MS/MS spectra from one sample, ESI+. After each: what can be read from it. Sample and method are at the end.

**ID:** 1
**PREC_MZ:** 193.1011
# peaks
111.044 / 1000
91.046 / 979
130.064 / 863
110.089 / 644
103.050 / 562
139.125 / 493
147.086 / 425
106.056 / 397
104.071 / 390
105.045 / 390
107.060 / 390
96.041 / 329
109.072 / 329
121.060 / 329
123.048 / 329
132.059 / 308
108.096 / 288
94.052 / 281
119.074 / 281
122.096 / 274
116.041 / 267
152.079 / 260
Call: Low-mass fragments fit 104.071 C4H10NO2+. It comes off at 4.4 min.

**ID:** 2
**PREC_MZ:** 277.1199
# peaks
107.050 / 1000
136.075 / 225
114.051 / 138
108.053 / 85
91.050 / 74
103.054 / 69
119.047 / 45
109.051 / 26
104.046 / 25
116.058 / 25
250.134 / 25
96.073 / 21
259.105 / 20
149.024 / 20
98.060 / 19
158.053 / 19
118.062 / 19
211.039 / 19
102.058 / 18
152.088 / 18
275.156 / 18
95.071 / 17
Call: [M+H]+ of C14H16N2O4; a weak lead is cyclo(3-Hydroxy-Pro-Tyr), O=C1NC(Cc2ccc(O)cc2)C(=O)N2CC(O)CC12 or something close to it. Class: Carboxylic acids and derivatives. It comes off at 4.6 min.
Peaks:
- 91.050: C2H7N2O2+
- 103.054: C8H7+
- 107.050: C7H7O+
- 119.047: C8H7O+
- 136.075: C8H10NO+
Candidates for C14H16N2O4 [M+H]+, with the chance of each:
- cyclo(3-Hydroxy-Pro-Tyr), O=C1NC(Cc2ccc(O)cc2)C(=O)N2CC(O)CC12 0.43
- not listed 0.57

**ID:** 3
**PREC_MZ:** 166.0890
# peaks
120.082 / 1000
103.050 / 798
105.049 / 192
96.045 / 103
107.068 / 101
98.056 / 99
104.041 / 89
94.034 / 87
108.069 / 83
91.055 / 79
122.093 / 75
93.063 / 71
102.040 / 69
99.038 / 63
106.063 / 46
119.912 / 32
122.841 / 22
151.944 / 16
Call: Neutral losses: CH2O2 to 120.082. Low-mass fragments fit 96.045 C5H6NO+. It comes off at 3.7 min.

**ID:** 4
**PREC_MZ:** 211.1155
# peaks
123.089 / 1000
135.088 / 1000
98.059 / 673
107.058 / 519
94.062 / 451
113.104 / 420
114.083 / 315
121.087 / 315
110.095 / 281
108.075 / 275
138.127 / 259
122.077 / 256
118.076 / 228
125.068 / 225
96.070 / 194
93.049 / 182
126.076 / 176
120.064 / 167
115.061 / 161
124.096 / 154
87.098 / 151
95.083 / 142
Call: No annotation. It comes off at 4.4 min.

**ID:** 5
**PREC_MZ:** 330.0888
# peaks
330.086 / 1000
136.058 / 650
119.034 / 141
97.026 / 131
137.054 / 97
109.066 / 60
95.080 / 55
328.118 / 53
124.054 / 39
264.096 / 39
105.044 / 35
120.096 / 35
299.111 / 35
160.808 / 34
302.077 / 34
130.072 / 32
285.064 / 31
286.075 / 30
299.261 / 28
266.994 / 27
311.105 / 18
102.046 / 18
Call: No annotation. It comes off at 2.7 min.

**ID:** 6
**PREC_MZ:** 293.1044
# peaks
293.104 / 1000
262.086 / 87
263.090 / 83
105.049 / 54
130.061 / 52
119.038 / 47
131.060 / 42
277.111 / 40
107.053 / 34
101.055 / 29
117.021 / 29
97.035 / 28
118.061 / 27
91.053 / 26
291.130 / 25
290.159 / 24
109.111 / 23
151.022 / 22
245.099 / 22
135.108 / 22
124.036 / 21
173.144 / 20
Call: Neutral losses: CH2O to 263.090, CH4S to 245.099. It comes off at 4.5 min.

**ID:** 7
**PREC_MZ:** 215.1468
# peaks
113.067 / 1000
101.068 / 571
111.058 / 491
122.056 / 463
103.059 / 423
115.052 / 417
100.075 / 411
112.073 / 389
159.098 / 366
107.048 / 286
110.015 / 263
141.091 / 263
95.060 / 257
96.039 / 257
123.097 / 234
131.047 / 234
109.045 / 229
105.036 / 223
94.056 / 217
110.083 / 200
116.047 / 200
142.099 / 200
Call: No annotation. It comes off at 4.7 min.

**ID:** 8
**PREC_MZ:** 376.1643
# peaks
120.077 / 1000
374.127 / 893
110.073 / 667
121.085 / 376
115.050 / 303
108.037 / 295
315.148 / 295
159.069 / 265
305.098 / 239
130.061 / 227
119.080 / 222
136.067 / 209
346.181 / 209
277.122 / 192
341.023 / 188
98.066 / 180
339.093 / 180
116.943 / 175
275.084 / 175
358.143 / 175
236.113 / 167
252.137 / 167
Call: Low-mass fragments fit 121.085 C5H13O3+. It comes off at 3.9 min.

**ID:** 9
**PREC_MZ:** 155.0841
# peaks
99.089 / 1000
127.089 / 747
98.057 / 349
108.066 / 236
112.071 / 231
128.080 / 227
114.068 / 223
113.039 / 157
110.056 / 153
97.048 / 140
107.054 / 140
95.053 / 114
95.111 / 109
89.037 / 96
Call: Neutral losses: CO to 127.089. Low-mass fragments fit 113.039 C9H5+. It comes off at 3.0 min.

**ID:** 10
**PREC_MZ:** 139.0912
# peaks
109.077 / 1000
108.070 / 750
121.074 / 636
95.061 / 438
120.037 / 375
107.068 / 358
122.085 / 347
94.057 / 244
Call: Not annotated. It comes off at 4.4 min.

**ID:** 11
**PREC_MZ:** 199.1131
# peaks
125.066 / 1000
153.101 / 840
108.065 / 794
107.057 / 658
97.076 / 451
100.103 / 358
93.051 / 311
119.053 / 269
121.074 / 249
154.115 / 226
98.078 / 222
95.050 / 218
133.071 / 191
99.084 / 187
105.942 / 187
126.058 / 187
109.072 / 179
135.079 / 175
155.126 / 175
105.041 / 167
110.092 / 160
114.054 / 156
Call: Not annotated. It comes off at 3.5 min.

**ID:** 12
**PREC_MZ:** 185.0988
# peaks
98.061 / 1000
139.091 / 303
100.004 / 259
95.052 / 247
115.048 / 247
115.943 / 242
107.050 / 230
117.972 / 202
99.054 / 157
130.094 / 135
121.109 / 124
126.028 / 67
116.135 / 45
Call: Neutral losses: CH2O2 to 139.091, C6H6 to 107.050. It comes off at 2.9 min.

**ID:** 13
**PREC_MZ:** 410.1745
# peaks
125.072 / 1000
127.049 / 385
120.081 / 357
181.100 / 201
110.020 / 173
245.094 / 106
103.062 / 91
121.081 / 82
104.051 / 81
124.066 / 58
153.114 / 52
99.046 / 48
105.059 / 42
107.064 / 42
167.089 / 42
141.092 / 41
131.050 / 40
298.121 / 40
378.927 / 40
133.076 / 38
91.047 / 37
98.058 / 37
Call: Low-mass fragments fit 125.072 C6H9N2O+, 120.081 C8H10N+. Possible markers: 120.081 (phenylalanine immonium). It comes off at 3.7 min.

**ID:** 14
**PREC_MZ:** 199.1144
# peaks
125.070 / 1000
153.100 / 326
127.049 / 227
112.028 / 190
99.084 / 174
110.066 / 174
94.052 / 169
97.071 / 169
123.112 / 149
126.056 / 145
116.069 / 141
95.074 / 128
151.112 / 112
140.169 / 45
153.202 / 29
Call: Low-mass fragments fit 151.112 C10H15O+, 116.069 C5H10NO2+. It comes off at 2.9 min.

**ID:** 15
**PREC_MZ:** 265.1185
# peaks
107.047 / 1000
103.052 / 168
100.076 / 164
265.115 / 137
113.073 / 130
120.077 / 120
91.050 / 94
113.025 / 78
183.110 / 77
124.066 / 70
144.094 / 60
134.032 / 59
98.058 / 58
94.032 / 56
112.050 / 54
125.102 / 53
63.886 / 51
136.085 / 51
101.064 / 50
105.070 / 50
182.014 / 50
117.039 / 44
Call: Low-mass fragments fit 105.070 C8H9+, 100.076 C5H10NO+. It comes off at 3.8 min.

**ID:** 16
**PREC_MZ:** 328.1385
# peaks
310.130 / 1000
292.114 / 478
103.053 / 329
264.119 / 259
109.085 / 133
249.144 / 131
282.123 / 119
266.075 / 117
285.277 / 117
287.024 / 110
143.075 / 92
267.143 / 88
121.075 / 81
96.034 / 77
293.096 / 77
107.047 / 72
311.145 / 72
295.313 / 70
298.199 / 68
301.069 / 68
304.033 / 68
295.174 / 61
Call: Neutral losses: 2 H2O to 292.114, CH2O2 + H2O to 264.119. It comes off at 3.8 min.

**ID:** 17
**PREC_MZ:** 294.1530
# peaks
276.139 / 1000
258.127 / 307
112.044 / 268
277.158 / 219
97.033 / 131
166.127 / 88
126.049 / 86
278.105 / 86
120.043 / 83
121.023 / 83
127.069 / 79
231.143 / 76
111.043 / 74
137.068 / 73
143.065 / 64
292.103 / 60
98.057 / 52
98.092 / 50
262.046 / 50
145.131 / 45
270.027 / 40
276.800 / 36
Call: Neutral losses: H2O to 276.139, 2 H2O to 258.127. It comes off at 2.9 min.

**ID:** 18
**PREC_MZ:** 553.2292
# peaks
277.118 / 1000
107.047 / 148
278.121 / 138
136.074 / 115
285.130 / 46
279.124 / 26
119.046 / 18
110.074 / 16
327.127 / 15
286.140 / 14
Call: Best ion formula, uncertain: C28H33N4O8+. Another ion of the same compound would help confirm this. It comes off at 4.4 min.
Peaks:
- 136.074: C8H10NO+

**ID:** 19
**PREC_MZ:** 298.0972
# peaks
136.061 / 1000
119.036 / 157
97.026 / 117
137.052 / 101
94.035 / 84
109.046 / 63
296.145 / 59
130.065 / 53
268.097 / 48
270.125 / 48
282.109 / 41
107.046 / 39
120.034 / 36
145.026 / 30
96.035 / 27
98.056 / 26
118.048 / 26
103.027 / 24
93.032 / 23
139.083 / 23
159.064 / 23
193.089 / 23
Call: [M+H]+ of C11H15N5O3S; a weak lead is 5'-methylthioadenosine, CSCC1OC(n2cnc3c(N)ncnc32)C(O)C1O or something close to it. Class: 5'-deoxyribonucleosides. It comes off at 4.6 min.
Peaks:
- 130.065: C9H8N+
- 136.061: C5H6N5+
Candidates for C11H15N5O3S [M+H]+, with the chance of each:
- 5'-methylthioadenosine, CSCC1OC(n2cnc3c(N)ncnc32)C(O)C1O 0.35
- CSC1C(O)C(CO)OC1n1cnc2c(N)ncnc21 0.06
- not listed 0.59

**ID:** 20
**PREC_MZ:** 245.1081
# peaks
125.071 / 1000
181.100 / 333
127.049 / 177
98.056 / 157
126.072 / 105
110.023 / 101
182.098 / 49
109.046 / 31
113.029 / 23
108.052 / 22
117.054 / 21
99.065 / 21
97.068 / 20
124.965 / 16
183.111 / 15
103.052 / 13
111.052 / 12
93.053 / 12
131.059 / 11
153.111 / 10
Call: Formula candidates: C9H17N4O2S+ (65% of fragment height). It comes off at 3.6 min.

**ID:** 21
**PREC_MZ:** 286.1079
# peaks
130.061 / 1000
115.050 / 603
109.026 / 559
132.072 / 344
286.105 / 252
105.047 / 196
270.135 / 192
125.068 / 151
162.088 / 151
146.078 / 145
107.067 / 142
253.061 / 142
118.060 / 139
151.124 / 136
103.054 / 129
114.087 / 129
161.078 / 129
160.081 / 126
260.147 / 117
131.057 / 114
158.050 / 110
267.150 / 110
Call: Low-mass fragments fit 103.054 C8H7+. It comes off at 3.9 min.

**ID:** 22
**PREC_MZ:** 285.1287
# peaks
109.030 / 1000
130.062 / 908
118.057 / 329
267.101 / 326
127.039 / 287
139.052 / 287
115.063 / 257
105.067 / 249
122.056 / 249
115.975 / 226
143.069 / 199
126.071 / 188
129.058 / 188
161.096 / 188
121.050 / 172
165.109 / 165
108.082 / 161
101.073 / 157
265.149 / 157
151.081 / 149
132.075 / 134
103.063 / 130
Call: Low-mass fragments fit 108.082 C7H10N+. Formula candidates: C13H21N2O3S+ (61% of fragment height). It comes off at 4.0 min.

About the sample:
Mass spectrometer: micrOTOF-Q II
Preparation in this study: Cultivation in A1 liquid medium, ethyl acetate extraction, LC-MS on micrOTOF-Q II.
Method: micrOTOF-Q II
Extract: ethyl acetate
Medium: A1 liquid medium
Run type: medium control
Material: bacterial culture extract
Data set: Marine Bacteria from Sao / Brazil
